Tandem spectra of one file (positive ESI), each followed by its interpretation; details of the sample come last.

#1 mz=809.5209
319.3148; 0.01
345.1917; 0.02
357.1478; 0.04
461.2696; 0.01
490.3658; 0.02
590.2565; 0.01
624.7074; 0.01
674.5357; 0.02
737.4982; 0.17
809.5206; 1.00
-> Ion C39H78NaO15+, likely [M+Na]+ of C39H78O15; structure open. Another ion of the same compound would help confirm this. tR 556 s.

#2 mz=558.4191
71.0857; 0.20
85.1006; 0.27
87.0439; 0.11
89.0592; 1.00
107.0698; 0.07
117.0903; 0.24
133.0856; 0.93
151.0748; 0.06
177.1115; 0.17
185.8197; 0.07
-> [M+NH4]+ of C27H56O10; best candidate, uncertain: CCCCCCCCCOCCOCCOCCOCCOCCOCCOCCOCCOCCO. Likely class: Organooxygen compounds. tR 546 s.
Possible structures for C27H56O10 [M+NH4]+ (probability): 0.52 CCCCCCCCCOCCOCCOCCOCCOCCOCCOCCOCCOCCO; 0.48 none of these

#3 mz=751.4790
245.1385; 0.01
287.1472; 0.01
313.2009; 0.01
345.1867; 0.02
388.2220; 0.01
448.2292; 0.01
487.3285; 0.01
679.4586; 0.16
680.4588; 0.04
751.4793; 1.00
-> Tentative composition C36H72NaO14+. Another ion of the same compound would help confirm this. tR 540 s.

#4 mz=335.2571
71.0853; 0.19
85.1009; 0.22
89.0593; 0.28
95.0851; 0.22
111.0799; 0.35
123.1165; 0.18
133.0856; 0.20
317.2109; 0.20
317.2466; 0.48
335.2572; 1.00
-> Ion C21H35O3+, likely [M+H]+ of C21H34O3; structure open. tR 549 s.

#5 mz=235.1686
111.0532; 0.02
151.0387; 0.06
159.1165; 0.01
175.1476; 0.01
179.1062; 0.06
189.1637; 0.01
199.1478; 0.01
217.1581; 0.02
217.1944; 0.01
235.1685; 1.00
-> Ion C15H23O2+, likely [M+H]+ of C15H22O2; structure open. tR 562 s.

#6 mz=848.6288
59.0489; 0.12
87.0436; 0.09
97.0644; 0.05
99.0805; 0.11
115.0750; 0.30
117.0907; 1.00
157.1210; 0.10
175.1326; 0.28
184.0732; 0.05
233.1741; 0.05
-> Likely CC(O)COC(C)COC(C)COC(C)COC(C)COC(C)COC(C)COC(C)COC(C)COC(C)COC(C)COC(C)COC(C)COC(C)CO (C42H86O15, [M+NH4]+). Likely class: Organooxygen compounds. tR 578 s.
Possible structures for C42H86O15 [M+NH4]+ (probability): 0.76 CC(O)COC(C)COC(C)COC(C)COC(C)COC(C)COC(C)COC(C)COC(C)COC(C)COC(C)COC(C)COC(C)COC(C)CO; 0.24 none of these

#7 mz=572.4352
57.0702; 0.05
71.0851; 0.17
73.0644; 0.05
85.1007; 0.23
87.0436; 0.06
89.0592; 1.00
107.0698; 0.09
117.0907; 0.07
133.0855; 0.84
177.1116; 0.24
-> [M+NH4]+ of C28H58O10; a weak lead is CCCCCCCCCCOCCOCCOCCOCCOCCOCCOCCOCCOCCO or something close to it. Likely class: Organooxygen compounds. tR 566 s.
Possible structures for C28H58O10 [M+NH4]+ (probability): 0.53 CCCCCCCCCCOCCOCCOCCOCCOCCOCCOCCOCCOCCO; 0.04 CC(C)CCCCCCCOCCOCCOCCOCCOCCOCCOCCOCCOCCO; 0.43 none of these

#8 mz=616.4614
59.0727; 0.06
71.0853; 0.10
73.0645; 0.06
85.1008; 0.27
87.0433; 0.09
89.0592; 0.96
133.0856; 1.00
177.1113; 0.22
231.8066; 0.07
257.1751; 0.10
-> [M+NH4]+ of C30H62O11; a weak lead is CCCCCCCCCCOCCOCCOCCOCCOCCOCCOCCOCCOCCOCCO or something close to it. Likely class: Organooxygen compounds. tR 564 s.
Possible structures for C30H62O11 [M+NH4]+ (probability): 0.58 CCCCCCCCCCOCCOCCOCCOCCOCCOCCOCCOCCOCCOCCO; 0.42 none of these

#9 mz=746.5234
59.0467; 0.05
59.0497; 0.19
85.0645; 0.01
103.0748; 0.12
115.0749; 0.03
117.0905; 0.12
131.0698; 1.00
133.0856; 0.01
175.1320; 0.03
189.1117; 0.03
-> Ion C36H76NO14+, likely [M+NH4]+ of C36H72O14; structure open. tR 540 s.
Possible structures for C36H72O14 [M+NH4]+ (probability): 0.10 CC(O)COC(C)COC(C)COC(C)COC(C)COC(C)COC(C)COC(C)COC(C)COC(C)COC(C)COC(C)C(=O)O (in silico); 0.05 CC(O)COC(C)COC(C)COC(C)COC(C)COC(C)COC(C)COC(C)COC(C)COC(C)COC(C)COCCC(=O)O; 0.85 none of these

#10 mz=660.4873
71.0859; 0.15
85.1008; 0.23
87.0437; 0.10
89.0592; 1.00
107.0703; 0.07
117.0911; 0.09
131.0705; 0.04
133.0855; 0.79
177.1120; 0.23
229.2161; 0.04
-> [M+NH4]+ of C32H66O12; a weak lead is CCCCCCCCCCOCCOCCOCCOCCOCCOCCOCCOCCOCCOCCOCCO or something close to it. Likely class: Organooxygen compounds. tR 565 s.
Possible structures for C32H66O12 [M+NH4]+ (probability): 0.60 CCCCCCCCCCOCCOCCOCCOCCOCCOCCOCCOCCOCCOCCOCCO; 0.40 none of these

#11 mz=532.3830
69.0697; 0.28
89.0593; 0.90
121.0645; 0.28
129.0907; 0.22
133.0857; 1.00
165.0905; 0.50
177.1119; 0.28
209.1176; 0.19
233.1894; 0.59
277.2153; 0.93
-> Likely CC(C)(C)CC(C)(C)c1ccc(OCCOCCOCCOCCOCCOCCOCCO)cc1 (C28H50O8, [M+NH4]+). Likely class: Benzene and substituted derivatives. tR 574 s.
Possible structures for C28H50O8 [M+NH4]+ (probability): 0.72 CC(C)(C)CC(C)(C)c1ccc(OCCOCCOCCOCCOCCOCCOCCO)cc1; 0.28 none of these

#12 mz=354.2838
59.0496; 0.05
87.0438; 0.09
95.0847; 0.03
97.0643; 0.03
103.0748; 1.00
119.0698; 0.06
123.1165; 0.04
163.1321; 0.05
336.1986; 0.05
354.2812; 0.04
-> Tentative composition C17H40NO6+. tR 534 s.
Possible structures for C17H36O6 [M+NH4]+ (probability): 0.19 CCCCOCCOCCOCOCCOCCOCCCC; 0.04 CCCCCCOCCOCCOCCOCCOCCOC; 0.77 none of these

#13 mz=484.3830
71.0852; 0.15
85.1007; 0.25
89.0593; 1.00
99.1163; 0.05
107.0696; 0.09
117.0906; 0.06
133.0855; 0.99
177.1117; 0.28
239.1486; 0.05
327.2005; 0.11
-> [M+NH4]+ of C24H50O8; a weak lead is CCCCCCCCCCOCCOCCOCCOCCOCCOCCOCCO or something close to it. Likely class: Organooxygen compounds. tR 568 s.
Possible structures for C24H50O8 [M+NH4]+ (probability): 0.67 CCCCCCCCCCOCCOCCOCCOCCOCCOCCOCCO; 0.33 none of these

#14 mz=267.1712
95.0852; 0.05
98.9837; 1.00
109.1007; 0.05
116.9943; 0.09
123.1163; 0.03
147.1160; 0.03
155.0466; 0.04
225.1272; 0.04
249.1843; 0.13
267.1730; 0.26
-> Likely Tributyl phosphate, CCCCOP(=O)(OCCCC)OCCCC (C12H27O4P, [M+H]+). Likely class: Organic phosphoric acids and derivatives. tR 553 s.
Possible structures for C12H27O4P [M+H]+ (probability): 0.82 Tributyl phosphate, CCCCOP(=O)(OCCCC)OCCCC; 0.18 none of these

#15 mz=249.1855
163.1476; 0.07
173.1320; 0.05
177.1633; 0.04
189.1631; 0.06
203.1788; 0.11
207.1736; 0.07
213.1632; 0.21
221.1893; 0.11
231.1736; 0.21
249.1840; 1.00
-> Ion C16H25O2+, likely [M+H]+ of C16H24O2; structure open. tR 530 s.

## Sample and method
Source given for the study: environmental samples
MS platform: LTQ Orbitrap Elite
Study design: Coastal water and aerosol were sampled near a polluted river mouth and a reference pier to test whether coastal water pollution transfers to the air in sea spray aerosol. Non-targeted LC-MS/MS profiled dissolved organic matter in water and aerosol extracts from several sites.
Sample: latitude and longitude as deposited: 32.58 N, 117.13 W; material: aerosol; setting: coastal air; site: Imperial Beach; method: LC-MS/MS positive mode, LTQ Orbitrap Elite
Dataset: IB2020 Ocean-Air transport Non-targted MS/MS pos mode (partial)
